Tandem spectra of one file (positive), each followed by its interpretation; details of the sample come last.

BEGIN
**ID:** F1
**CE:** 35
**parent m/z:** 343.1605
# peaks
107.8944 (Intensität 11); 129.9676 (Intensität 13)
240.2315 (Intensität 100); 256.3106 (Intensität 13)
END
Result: Tentative composition C14H23N4O6+. This scan alone may not settle the call. Some main peaks are unassigned, so the spectrum may be mixed. It comes off at 3.1 min.

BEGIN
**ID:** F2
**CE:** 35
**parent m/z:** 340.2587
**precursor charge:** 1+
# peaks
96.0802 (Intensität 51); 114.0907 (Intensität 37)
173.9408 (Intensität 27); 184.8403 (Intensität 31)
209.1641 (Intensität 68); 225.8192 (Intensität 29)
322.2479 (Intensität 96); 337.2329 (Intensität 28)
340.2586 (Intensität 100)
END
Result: Tentatively O=C1CCCCCNC(=O)CCCCCNC(=O)CCCCCN1 (C18H33N3O3, [M+H]+). Class: Lactams. It comes off at 3.2 min.
Assigned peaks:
  m/z 340.2586 precursor
  m/z 322.2479 C18H32N3O2+ (loss of H2O)
  m/z 209.1641 C12H21N2O+
  m/z 114.0907 C6H12NO+
  m/z 96.0802 C6H10N+
Structure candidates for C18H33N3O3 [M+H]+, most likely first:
  O=C1CCCCCNC(=O)CCCCCNC(=O)CCCCCN1 (0.69)
  none of these (0.31)

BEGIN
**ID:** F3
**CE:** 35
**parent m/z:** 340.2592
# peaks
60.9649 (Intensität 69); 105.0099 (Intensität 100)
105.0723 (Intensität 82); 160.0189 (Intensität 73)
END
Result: Tentative composition C18H34N3O3+. This scan alone may not settle the call. Some main peaks are unassigned, so the spectrum may be mixed. The spectrum may be mixed. It comes off at 3.2 min.

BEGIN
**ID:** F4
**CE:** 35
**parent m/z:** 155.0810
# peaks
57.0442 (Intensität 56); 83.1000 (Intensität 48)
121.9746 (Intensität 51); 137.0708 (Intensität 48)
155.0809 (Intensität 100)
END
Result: Ion C7H11N2O2+, likely [M+H]+ of C7H10N2O2; structure open. It comes off at 3.1 min.
Assigned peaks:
  m/z 155.0809 precursor
  m/z 137.0708 C7H9N2O+ (loss of H2O)
  m/z 57.0442 C2H5N2+ (loss of C5H6O2)
Structure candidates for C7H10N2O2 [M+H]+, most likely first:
  3-methyl-4-propanoyl-1,4-dihydropyrazol-5-one, CCC(=O)C1C(=O)NN=C1C (0.09)
  3a-hydroxy-4,5,6,7-tetrahydro-2H-indazol-3-one, O=C1NN=C2CCCCC12O (0.04)
  none of these (0.87)

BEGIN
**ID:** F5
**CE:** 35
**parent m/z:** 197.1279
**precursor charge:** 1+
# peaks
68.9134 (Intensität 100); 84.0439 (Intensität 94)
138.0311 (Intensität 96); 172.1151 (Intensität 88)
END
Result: The ion is C10H17N2O2+. Some main peaks are unassigned, so the spectrum may be mixed. It comes off at 3.2 min.

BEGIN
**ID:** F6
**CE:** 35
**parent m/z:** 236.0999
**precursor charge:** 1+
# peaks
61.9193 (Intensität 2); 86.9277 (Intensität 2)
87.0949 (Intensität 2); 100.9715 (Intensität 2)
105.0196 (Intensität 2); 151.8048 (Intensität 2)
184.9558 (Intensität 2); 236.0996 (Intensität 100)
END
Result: The ion is C9H15N3NaO3+. This ion alone may not settle the call. It comes off at 3.2 min.

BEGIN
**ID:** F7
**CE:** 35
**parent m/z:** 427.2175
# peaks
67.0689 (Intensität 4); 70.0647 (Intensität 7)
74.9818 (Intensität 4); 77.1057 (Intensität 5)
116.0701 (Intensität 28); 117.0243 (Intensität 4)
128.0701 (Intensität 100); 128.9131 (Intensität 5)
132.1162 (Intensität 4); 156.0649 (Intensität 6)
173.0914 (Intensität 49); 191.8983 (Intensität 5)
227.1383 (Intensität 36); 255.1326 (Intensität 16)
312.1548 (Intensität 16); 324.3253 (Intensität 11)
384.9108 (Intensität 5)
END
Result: Tentative composition C19H31N4O7+. It comes off at 3.1 min.
Assigned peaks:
  m/z 312.1548 C14H22N3O5+
  m/z 255.1326 C12H19N2O4+
  m/z 227.1383 C11H19N2O3+
  m/z 173.0914 C7H13N2O3+
  m/z 156.0649 C7H10NO3+
  m/z 128.0701 C6H10NO2+
  m/z 116.0701 C5H10NO2+
  m/z 70.0647 C4H8N+

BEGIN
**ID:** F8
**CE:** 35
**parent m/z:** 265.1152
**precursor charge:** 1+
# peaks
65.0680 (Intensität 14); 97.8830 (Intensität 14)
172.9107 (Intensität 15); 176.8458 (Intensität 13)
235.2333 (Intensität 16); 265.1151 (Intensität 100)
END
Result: The ion is C11H18N2NaO4+. This ion alone may not settle the call. It comes off at 3.2 min.

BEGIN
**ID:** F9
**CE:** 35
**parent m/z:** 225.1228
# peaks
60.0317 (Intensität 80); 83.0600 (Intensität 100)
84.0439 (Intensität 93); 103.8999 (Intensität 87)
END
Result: Tentative composition C11H17N2O3+. The spectrum may be mixed. It comes off at 3.2 min.
Assigned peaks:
  m/z 84.0439 C4H6NO+
  m/z 83.0600 C4H7N2+

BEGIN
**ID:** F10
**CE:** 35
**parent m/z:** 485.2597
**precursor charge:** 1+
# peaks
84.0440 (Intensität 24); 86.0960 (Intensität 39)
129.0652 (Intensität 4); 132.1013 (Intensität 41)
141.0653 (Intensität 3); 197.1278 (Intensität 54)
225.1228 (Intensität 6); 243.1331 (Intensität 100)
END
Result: Tentative composition C22H37N4O8+. Class: Carboxylic acids and derivatives. It comes off at 3.1 min.
Assigned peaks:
  m/z 243.1331 C11H19N2O4+
  m/z 225.1228 C11H17N2O3+
  m/z 197.1278 C10H17N2O2+
  m/z 132.1013 C6H14NO2+
  m/z 129.0652 C5H9N2O2+
  m/z 86.0960 C5H12N+
  m/z 84.0440 C4H6NO+

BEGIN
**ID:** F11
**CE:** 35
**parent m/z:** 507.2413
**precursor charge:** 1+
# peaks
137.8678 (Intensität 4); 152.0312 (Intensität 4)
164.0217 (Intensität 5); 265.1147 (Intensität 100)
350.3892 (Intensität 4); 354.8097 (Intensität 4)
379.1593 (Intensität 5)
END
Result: Tentative composition C22H36N4NaO8+. This scan alone may not settle the call. It comes off at 3.2 min.
Assigned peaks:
  m/z 379.1593 C17H23N4O6+
  m/z 265.1147 C11H18N2NaO4+
  m/z 152.0312 C5H7NNaO3+

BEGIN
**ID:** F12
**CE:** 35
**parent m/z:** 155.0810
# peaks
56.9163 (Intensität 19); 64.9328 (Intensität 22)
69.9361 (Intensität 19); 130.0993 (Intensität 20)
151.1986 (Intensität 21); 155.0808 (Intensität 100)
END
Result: Tentative composition C7H11N2O2+. Possibly formed in the source. Some main peaks are unassigned, so the spectrum may be mixed. It comes off at 3.1 min.

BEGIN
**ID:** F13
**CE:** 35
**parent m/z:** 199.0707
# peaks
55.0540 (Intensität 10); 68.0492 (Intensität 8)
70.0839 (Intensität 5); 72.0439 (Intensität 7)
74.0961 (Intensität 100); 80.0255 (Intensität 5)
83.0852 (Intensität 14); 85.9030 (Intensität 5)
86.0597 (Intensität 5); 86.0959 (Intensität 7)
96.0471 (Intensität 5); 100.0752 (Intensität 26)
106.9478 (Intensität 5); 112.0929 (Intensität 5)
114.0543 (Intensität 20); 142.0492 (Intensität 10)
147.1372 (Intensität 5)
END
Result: The ion is C8H11N2O4+. This scan alone may not settle the call. Some main peaks are unassigned, so the spectrum may be mixed. The spectrum may be mixed. It comes off at 3.1 min.

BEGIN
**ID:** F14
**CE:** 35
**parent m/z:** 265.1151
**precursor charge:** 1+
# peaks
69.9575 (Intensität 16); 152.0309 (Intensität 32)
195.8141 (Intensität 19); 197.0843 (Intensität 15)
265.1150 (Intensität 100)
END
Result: Tentative composition C11H18N2NaO4+. It comes off at 3.1 min.

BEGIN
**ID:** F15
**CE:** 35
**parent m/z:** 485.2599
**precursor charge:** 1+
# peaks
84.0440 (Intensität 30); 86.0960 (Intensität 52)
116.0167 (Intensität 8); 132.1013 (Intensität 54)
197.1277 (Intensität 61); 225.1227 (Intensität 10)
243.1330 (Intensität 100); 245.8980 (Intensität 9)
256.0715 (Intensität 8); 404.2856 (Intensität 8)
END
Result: Tentative composition C22H37N4O8+. Class: Carboxylic acids and derivatives. It comes off at 3.2 min.
Assigned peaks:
  m/z 243.1330 C11H19N2O4+
  m/z 225.1227 C11H17N2O3+
  m/z 197.1277 C10H17N2O2+
  m/z 132.1013 C6H14NO2+
  m/z 86.0960 C5H12N+
  m/z 84.0440 C4H6NO+

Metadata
Organism or sample type: Homo sapiens
Acquired on: Obitrap ID-X Tribrid
Run details: clinical group: deceased body donor; material: tibial bone; method: HILIC, positive ESI, metabolomics; decomposition stage: Fresh; time: 2-10 days (fresh, pre-placement)
Data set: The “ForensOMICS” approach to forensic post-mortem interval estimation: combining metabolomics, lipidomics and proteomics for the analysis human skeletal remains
